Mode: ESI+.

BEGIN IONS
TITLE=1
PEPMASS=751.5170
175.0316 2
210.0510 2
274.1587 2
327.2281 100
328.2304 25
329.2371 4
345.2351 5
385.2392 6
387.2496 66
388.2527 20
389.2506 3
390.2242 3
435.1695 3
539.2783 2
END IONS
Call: Best ion formula, uncertain: C44H72NaO8+. Confidence 0.85. RT 328 s.

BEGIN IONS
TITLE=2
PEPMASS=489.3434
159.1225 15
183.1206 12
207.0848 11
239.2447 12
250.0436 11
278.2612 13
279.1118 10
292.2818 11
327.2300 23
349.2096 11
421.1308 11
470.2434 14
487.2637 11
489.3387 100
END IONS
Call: Best ion formula, uncertain: C26H49O8+. This ion alone may not settle the call. RT 334 s.

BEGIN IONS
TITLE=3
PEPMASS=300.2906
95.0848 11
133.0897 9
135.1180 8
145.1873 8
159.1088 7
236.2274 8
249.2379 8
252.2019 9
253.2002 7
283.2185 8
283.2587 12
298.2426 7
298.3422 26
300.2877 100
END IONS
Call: Best ion formula, uncertain: C18H38NO2+. RT 367 s.

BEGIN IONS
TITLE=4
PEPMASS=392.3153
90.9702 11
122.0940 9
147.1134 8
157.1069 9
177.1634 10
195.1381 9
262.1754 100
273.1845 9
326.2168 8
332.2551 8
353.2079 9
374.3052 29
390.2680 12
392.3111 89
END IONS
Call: Best ion formula, uncertain: C24H42NO3+. RT 368 s.

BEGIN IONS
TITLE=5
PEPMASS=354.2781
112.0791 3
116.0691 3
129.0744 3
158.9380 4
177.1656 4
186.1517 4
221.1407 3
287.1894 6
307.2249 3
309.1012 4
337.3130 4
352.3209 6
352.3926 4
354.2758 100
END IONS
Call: Best ion formula, uncertain: C22H37NNaO+. This ion alone may not settle the call. RT 392 s.

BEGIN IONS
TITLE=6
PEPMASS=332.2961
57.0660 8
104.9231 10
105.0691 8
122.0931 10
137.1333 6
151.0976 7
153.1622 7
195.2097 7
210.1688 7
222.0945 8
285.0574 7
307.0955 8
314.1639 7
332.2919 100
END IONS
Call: Best ion formula, uncertain: C22H38NO+. A better scan would help confirm this. RT 394 s.

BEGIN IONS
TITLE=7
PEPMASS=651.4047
170.9844 2
226.9484 2
311.8618 2
340.2513 2
457.4064 2
615.4208 59 C35H60NaO7+ (HCl lost)
616.4261 32
617.4233 4
618.4286 2
647.9411 3
648.4131 2
648.9413 2
649.4443 6
651.3990 100 precursor
END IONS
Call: Ion C35H61ClNaO7+, likely [M+Na]+ of C35H61ClO7; structure open. Confidence 0.82. RT 425 s.
Ranked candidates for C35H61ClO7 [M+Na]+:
  CCC(CCC(C)C1CCC2C3CC(Cl)C4(O)CC(OC5OC(CO)C(O)C(O)C5O)CCC4(C)C3CCC12C)C(C)C, p=0.46
  something else, p=0.54

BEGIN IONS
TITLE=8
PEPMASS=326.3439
130.1213 1 C7H16NO+
256.2623 13 C16H34NO+ (C5H10 lost)
257.2659 2
326.3416 100 precursor
END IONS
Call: Tentatively amylamine-C16:0, CCCCCCCCCCCCCCCC(=O)NCCCCC or a related isomer (C21H43NO, [M+H]+). Confidence 0.62. RT 430 s.

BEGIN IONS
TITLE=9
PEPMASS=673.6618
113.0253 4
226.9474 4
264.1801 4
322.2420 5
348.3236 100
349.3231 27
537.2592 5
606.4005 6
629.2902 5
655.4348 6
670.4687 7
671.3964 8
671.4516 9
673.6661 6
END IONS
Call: Tentatively amylamine-C16:0, CCCCCCCCCCCCCCCC(=O)NCCCCC or a related isomer (C21H43NO, [2M+Na]+). This ion alone may not settle the call. Confidence 0.60. RT 432 s.

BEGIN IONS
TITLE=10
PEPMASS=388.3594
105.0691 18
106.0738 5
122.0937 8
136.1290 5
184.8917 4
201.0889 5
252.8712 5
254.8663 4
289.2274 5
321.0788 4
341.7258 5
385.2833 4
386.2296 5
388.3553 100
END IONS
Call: Best ion formula, uncertain: C26H46NO+. RT 456 s.

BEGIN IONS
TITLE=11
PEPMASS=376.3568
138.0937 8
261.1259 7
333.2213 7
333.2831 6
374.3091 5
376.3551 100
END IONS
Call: Best ion formula, uncertain: C23H47NNaO+. This ion alone may not settle the call. RT 473 s.

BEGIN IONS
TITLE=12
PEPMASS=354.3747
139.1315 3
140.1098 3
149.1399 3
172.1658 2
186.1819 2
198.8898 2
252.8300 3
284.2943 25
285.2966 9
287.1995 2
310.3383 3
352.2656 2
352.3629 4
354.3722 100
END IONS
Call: Tentatively N-nonyltetradecanamide, CCCCCCCCCCCCCC(=O)NCCCCCCCCC or a related isomer (C23H47NO, [M+H]+). RT 475 s.

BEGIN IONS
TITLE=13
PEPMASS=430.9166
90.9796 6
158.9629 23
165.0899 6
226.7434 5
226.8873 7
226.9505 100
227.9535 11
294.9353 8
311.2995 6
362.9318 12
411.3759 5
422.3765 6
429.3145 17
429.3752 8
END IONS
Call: Reads as inorganic or metal-containing ion. Confidence 0.80. RT 511 s.

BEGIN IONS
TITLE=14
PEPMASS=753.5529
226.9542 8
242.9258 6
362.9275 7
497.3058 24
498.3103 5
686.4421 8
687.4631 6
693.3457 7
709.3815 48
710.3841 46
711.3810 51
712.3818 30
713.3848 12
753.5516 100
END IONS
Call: Best ion formula, uncertain: C41H78NaO10+. This ion alone may not settle the call. Much of the strong signal is not assigned to this ion. RT 674 s.

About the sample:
Sample origin: Cyanobacteria
Mass spectrometer: maXis
Preparation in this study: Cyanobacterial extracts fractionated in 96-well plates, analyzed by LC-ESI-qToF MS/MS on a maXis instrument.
Method: LC-ESI-qToF MS/MS, maXis
Dataset: Cyanobacteria
Accession: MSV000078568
